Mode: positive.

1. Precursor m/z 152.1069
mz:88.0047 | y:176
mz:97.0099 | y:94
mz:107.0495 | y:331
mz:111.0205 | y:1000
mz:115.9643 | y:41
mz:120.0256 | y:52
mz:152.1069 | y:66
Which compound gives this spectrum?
Tentative composition C9H14NO+. Some main peaks are unassigned, so the spectrum may be mixed. Retention 13.2 min.

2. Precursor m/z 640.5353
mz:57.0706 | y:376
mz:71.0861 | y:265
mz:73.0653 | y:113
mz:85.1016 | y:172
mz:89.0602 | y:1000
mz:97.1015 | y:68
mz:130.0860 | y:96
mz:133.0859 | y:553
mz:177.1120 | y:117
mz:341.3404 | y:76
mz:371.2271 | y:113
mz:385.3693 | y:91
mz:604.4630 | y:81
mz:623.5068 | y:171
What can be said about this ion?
[M+NH4]+ of C34H70O9; a weak lead is CCCCCCCCCCCCCCCCCCOCCOCCOCCOCCOCCOCCOCCOCCO or something close to it. Likely class: Organooxygen compounds. Estimated probability 0.58. Retention 13.3 min.
Assigned peaks: 57.0706 C4H9+ | 71.0861 C5H11+ | 73.0653 C4H9O+ | 85.1016 C6H13+ | 97.1015 C7H13+ | 371.2271 C16H35O9+
Ranked candidates for C34H70O9 [M+NH4]+: CCCCCCCCCCCCCCCCCCOCCOCCOCCOCCOCCOCCOCCOCCO, p=58% | not listed, p=42%

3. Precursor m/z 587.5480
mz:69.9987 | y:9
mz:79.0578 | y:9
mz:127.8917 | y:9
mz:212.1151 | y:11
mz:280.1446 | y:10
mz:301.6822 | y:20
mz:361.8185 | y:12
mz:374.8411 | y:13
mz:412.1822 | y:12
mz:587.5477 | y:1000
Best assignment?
Ion formula C36H72N2NaO2+; adduct and structure open. Another ion of the same compound would help confirm this. Retention 13.4 min.

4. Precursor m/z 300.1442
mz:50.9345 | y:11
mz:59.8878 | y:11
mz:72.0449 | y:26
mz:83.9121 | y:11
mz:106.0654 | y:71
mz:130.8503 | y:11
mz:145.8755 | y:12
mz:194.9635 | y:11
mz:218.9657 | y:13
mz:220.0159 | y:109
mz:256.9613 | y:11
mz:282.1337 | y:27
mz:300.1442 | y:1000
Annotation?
Precursor loses H2O to 282.1337. Fragments with one fitting formula: 106.0654 C7H8N+, 72.0449 C3H6NO+. Retention 13.3 min.

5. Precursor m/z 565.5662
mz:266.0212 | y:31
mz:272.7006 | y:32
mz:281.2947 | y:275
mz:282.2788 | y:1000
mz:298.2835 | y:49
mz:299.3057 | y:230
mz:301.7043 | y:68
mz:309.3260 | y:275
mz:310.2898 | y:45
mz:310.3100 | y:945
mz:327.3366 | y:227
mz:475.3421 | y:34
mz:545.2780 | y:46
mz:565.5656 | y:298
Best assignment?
Likely N-[2-(hexadecanoylamino)ethyl]octadecanamide, CCCCCCCCCCCCCCCCCC(=O)NCCNC(=O)CCCCCCCCCCCCCCC or a close isomer (C36H72N2O2, [M+H]+). Estimated probability 0.72. Retention 13.5 min.
Assigned peaks: 281.2947 C18H37N2+ | 282.2788 C18H36NO+ | 299.3057 C18H39N2O+ | 309.3260 C20H41N2+ | 310.3100 C20H40NO+ | 327.3366 C20H43N2O+ | 565.5656 C36H73N2O2+ precursor
Ranked candidates for C36H72N2O2 [M+H]+: N-[2-(hexadecanoylamino)ethyl]octadecanamide, CCCCCCCCCCCCCCCCCC(=O)NCCNC(=O)CCCCCCCCCCCCCCC, p=72% | not listed, p=28%

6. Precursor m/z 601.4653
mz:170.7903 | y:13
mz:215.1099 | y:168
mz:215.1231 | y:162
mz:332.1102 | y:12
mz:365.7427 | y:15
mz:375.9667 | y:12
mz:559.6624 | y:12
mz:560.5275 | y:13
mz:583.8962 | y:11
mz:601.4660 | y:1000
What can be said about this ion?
Ion formula C32H66NaO8+; adduct and structure open. Another ion of the same compound would help confirm this. Retention 13.3 min.

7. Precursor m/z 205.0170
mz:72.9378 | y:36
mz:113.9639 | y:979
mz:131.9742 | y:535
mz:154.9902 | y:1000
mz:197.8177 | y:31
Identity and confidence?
Reads as iron adduct ion (FeC7H9N4+). Estimated probability 0.87. Retention 13.6 min.

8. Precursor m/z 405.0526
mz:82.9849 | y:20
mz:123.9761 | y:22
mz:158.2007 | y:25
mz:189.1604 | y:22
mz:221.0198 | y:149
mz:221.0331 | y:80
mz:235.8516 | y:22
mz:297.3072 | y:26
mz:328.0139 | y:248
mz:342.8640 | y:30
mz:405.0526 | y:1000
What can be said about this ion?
Likely inorganic or metal-containing ion. A better scan would help confirm this. Estimated probability 0.78. Retention 13.5 min.

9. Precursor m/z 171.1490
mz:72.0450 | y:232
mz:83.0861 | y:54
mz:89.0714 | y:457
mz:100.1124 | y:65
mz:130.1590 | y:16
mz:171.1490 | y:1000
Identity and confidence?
Likely formula C9H18N2O ([M+H]+, ion C9H19N2O+). Estimated probability 0.89. Retention 13.4 min.
Assigned peaks: 72.0450 C3H6NO+ | 83.0861 C6H11+ | 89.0714 C3H9N2O+ | 100.1124 C6H14N+ | 171.1490 C9H19N2O+ precursor
Ranked candidates for C9H18N2O [M+H]+: 3-Cyclohexyl-1,1-dimethylurea, CN(C)C(=O)NC1CCCCC1, p=28% | not listed, p=72%

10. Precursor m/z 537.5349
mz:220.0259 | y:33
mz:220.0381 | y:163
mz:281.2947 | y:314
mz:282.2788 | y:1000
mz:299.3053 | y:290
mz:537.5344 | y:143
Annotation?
Likely N-[2-(hexadecanoylamino)ethyl]hexadecanamide, CCCCCCCCCCCCCCCC(=O)NCCNC(=O)CCCCCCCCCCCCCCC or a close isomer (C34H68N2O2, [M+H]+). Likely class: Fatty Acyls. Estimated probability 0.71. Retention 13.5 min.
Assigned peaks: 281.2947 C18H37N2+ | 282.2788 C18H36NO+ | 299.3053 C18H39N2O+ | 537.5344 C34H69N2O2+ precursor
Ranked candidates for C34H68N2O2 [M+H]+: N-[2-(hexadecanoylamino)ethyl]hexadecanamide, CCCCCCCCCCCCCCCC(=O)NCCNC(=O)CCCCCCCCCCCCCCC, p=71% | 2-hexyl-N-[2-(2-hexyldecanoylamino)ethyl]decanamide, CCCCCCCCC(CCCCCC)C(=O)NCCNC(=O)C(CCCCCC)CCCCCCCC, p=4% | not listed, p=25%

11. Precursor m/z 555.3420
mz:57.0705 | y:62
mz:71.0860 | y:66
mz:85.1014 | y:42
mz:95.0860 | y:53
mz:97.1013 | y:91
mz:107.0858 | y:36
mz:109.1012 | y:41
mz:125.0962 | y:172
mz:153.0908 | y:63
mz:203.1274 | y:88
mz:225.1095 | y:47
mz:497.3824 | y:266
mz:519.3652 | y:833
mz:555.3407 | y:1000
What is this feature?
Fragments with one fitting formula: 125.0962 C8H13O+, 97.1013 C7H13+, 95.0860 C7H11+, 71.0860 C5H11+. Retention 13.3 min.

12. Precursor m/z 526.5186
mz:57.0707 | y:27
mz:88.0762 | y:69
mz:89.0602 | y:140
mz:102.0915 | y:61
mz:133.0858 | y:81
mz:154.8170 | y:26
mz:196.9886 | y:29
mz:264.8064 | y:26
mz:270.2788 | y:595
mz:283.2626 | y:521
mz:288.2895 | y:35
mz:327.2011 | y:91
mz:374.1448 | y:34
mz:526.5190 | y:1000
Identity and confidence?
Tentative composition C33H68NO3+. Estimated probability 0.77. Retention 13.3 min.
Assigned peaks: 57.0707 C4H9+ | 88.0762 C4H10NO+ | 102.0915 C5H12NO+ | 270.2788 C17H36NO+ | 283.2626 C18H35O2+ | 288.2895 C17H38NO2+ | 526.5190 C33H68NO3+ precursor

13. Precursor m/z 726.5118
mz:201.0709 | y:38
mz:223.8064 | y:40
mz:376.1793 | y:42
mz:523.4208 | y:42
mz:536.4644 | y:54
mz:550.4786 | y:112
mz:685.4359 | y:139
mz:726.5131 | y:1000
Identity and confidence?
Tentative composition C38H73NNaO10+. A better scan would help confirm this. Retention 13.6 min.

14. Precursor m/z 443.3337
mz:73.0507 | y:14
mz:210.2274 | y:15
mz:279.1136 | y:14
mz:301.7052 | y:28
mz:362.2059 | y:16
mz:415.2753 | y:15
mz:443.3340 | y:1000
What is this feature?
Tentative composition C23H48NaO6+. Another ion of the same compound would help confirm this. Retention 13.3 min.

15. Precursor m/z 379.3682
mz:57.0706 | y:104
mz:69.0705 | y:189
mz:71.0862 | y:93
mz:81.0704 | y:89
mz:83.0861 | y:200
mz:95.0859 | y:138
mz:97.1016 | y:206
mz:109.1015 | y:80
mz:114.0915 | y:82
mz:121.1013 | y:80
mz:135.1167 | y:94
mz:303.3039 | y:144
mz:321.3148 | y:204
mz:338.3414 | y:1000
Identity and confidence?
Tentatively the lipid FA 22:1 amide (C22H43NO, [M+CH3CN+H]+). Another ion of the same compound would help confirm this. Estimated probability 0.53. Retention 13.7 min.
Assigned peaks: 57.0706 C4H9+ | 69.0705 C5H9+ | 71.0862 C5H11+ | 81.0704 C6H9+ | 83.0861 C6H11+ | 95.0859 C7H11+ | 97.1016 C7H13+ | 109.1015 C8H13+ | 114.0915 C6H12NO+ | 121.1013 C9H13+ | 135.1167 C10H15+ | 321.3148 C22H41O+ | 338.3414 C22H44NO+

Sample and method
Source given for the study: environmental samples
Material: algae extract 45% in marine DOM
Method: laboratory 8
Extract: PPL solid-phase extraction
Dataset: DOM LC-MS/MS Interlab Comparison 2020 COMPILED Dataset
